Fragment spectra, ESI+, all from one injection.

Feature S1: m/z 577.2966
577.2974	100	precursor
401.2663	88	C23H38NaO4+
402.2662	26
559.2818	19
497.2897	17	C28H42NaO6+ loss of CH4O4
383.2467	12
541.2751	6
217.0383	6
497.2214	6
479.2698	6
181.0117	5	C6H6NaO5+
401.1726	5
560.2932	5
498.2753	5
200.0297	5
184.0748	4
137.0288	4
242.0446	4
419.2766	4
401.1116	3
468.2886	3
218.0570	3
Assignment: Best ion formula, uncertain: C29H46NaO10+. Confidence 0.77. Retention time: 285 s.

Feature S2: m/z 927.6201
464.3121	100	C23H47NO6P+
292.2965	33
310.3110	26	C20H40NO+
465.3176	25
446.2954	15
466.3264	8
447.2990	7
390.2762	7	C20H41NO4P+
293.3072	6
311.3086	6
104.1096	4
173.0219	4
198.0526	3
Assignment: Best ion formula, uncertain: C46H93N2O12P2+. Confidence 0.53. Retention time: 369 s.

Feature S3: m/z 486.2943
443.2509	100	C21H41NaO6P+ loss of C2H5N
176.9955	57
444.2558	25
445.2681	14	C21H43NaO6P+ loss of C2H3N
195.0049	12
425.2390	11
363.2814	8
486.2918	5	precursor
120.9705	5
184.0753	4	C12H10NO+
228.9835	4
146.0019	4
459.2102	3
190.9671	3
Assignment: Probably LPE O-18:2, C23H46NO6P, as [M+Na]+. Confidence 0.87. Retention time: 367 s.

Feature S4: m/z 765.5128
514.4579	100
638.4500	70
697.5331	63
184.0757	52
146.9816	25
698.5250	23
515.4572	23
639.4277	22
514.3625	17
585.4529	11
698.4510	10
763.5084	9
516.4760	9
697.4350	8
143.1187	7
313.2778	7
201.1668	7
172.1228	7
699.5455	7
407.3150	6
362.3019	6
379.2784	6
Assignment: Precursor loses C6H12O6 to 585.4529. Low-mass fragments fit 143.1187 C7H15N2O+. Retention time: 477 s.

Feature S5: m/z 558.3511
515.3078	100	C25H49NaO7P+ loss of C2H5N
516.3121	31
395.3523	31
497.2999	22	C25H47NaO6P+ loss of C2H7NO
195.0045	19
558.3539	18	precursor
515.2336	15
396.3564	11
435.3425	10	C25H48NaO4+
517.3189	7
164.0067	5
498.2669	4
176.9964	4
194.9705	4
516.2162	4
498.3220	4
146.0009	3
417.3335	3
184.0767	3
Assignment: Tentatively the lipid LPE 22:1 (C27H54NO7P, [M+Na]+). Confidence 0.53. Retention time: 417 s.

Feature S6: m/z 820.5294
184.0764	100	C12H10NO+
385.2736	60
386.2756	24
173.1401	12
681.5273	9	C40H73O8+
147.1216	9
105.0749	9
131.0905	8
185.0771	8
437.2720	8
385.1890	8
764.4317	8
143.0845	7	C11H11+
145.0975	7
485.3568	7
119.0924	7
159.1199	6
436.2436	5	C20H39NO7P+
637.4792	5
164.0099	5	C4H7NO4P+
421.3643	5
149.1446	5
Assignment: Best ion formula, uncertain: C42H79NO12P+. Confidence 0.54. Retention time: 514 s.

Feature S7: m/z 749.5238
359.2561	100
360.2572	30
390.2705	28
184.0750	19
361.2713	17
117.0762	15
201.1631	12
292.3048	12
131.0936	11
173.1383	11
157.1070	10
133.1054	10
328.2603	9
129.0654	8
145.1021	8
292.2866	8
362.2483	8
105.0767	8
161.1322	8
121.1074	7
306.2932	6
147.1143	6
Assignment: Best ion formula, uncertain: C43H75NO7P+. The selected precursor is its M+1 isotope peak. Confidence 0.82. Retention time: 553 s.

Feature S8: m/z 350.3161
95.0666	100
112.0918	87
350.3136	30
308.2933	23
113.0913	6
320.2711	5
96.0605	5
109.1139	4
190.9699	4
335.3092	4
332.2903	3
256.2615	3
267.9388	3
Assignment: Best ion formula, uncertain: C21H40N3O+. A better scan would help confirm this. Some main peaks are unassigned, so the spectrum may be mixed. Retention time: 337 s.

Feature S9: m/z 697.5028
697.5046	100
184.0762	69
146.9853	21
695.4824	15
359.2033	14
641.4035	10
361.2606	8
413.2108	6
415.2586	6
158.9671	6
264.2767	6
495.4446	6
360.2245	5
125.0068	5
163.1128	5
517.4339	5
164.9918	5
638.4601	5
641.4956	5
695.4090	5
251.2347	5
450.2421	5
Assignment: Low-mass fragments fit 163.1128 C11H15O+. Retention time: 533 s.

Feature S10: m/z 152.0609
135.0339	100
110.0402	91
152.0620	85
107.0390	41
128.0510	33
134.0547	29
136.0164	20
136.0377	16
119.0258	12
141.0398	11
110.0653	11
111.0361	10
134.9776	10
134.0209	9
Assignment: Precursor loses NH3 to 135.0339, CH3NO to 107.0390. Retention time: 26 s.

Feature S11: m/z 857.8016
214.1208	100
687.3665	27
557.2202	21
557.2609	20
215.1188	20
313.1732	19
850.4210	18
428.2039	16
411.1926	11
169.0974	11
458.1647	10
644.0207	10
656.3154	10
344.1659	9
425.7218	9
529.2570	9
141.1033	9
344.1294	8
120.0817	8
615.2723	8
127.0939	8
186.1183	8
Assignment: Low-mass fragments fit 141.1033 C7H13N2O+, 120.0817 C8H10N+. Retention time: 239 s.

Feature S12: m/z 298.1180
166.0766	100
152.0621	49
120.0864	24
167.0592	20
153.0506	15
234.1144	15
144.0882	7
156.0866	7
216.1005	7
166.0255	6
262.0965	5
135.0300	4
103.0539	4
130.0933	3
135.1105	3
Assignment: Precursor loses C5H8O4 to 166.0766, C6H10O4 to 152.0621. Retention time: 30 s.

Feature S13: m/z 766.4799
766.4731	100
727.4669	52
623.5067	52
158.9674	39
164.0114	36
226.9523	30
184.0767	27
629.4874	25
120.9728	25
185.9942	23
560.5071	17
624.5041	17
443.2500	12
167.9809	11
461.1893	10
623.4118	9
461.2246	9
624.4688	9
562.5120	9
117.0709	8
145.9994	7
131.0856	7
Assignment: Low-mass fragments fit 131.0856 C10H11+, 117.0709 C9H9+. Retention time: 575 s.

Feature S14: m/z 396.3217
254.2829	100	C17H36N+
396.3209	92	precursor
350.3151	16
255.2868	13
114.0702	10
394.3378	10
252.2725	6
336.2973	6
115.0532	5
254.1844	5
368.3230	4
351.3068	4
184.0829	4
126.0673	4
362.2924	3
255.2500	3
264.2743	3
Assignment: Best ion formula, uncertain: C22H47KNO2+. Another ion of the same compound would help confirm this. Confidence 0.50. Retention time: 370 s.

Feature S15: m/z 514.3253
471.2865	100	C23H45NaO6P+ loss of C2H5N
176.9942	69
473.3007	26
472.2799	25	C22H44NNaO6P+ loss of C3H6
140.0720	20
184.0787	11
391.3137	11
339.2846	9
393.3297	9
453.2798	8
474.2999	8
195.0126	8
339.2372	6
471.1910	5
146.0023	5
327.2119	5
120.9668	4
475.2599	4
340.2887	4
313.2709	4
133.0847	4
173.0268	4
Assignment: Probably LPE O-20:2, C25H50NO6P, as [M+Na]+. Confidence 0.76. Retention time: 398 s.

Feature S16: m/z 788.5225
184.0766	100	C12H10NO+
722.5551	26
648.5103	18	C39H71NO4P+
647.4910	15
146.9860	10
649.5201	9	C43H69O4+
723.5559	7
384.2817	6
184.0371	5	C4H11NO5P+
724.5601	5
185.0751	4
361.2716	4
184.0159	3
601.4563	3
145.1078	3
Assignment: Best ion formula, uncertain: C45H75NO8P+. Class: Glycerophospholipids. A better scan would help confirm this. Confidence 0.89. Retention time: 517 s.

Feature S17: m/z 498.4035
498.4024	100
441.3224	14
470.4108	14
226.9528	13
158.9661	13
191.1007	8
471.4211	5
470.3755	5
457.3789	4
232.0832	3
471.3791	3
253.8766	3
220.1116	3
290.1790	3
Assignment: Precursor loses CO to 470.4108, C2H4 to 470.3755. Retention time: 548 s.

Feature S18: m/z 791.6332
407.3106	100	C23H44NaO4+
408.3155	29
184.0759	12
409.3171	4
Assignment: Best ion formula, uncertain: C46H88NaO8+. Confidence 0.58. Retention time: 464 s.

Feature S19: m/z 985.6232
504.3032	100
461.2617	46
505.3094	29
341.3031	14	C21H41O3+
462.2650	13
443.2531	9
482.3211	7
506.3067	5
Assignment: Best ion formula, uncertain: C46H96N2NaO14P2+. Confidence 0.78. Retention time: 380 s.

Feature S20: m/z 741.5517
738.5562	100
558.4854	94
184.0744	70
682.4786	64	C36H70NNaO7P+ loss of C3H9N
559.4870	62
739.5438	59
741.5463	36	precursor
200.9523	33
683.4812	33
560.5035	15
146.9870	12
558.3815	10
167.9818	10
336.9180	10
164.0065	9
699.4242	9
383.2197	8
518.4915	8
684.4849	7
158.9713	7
133.0923	7
385.2810	7
Assignment: Best ion formula, uncertain: C39H79N2NaO7P+. A better scan would help confirm this. Confidence 0.81. Retention time: 506 s.

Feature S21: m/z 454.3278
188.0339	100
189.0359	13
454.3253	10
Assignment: Ion formula C27H45NNaO3+; adduct and structure open. Another ion of the same compound would help confirm this. Retention time: 477 s.

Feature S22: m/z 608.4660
608.4658	100	precursor
298.1772	21	C12H29NO5P+
276.1967	13	C17H26NO2+
299.1843	5
200.9552	5
121.0700	2
277.2007	2
605.4411	2
530.5240	1
300.1801	1
605.5046	1
283.2592	1
149.0951	1	C10H13O+
298.0990	1
294.2053	1
103.0796	1
194.1310	1
Assignment: Best ion formula, uncertain: C32H67NO7P+. A better scan would help confirm this. Confidence 0.73. Retention time: 542 s.

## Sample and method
Source given for the study: animalia
Acquired on: maXis
Preparation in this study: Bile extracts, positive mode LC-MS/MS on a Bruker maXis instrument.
Method: positive mode LC-MS/MS, maXis
Material: bile
Data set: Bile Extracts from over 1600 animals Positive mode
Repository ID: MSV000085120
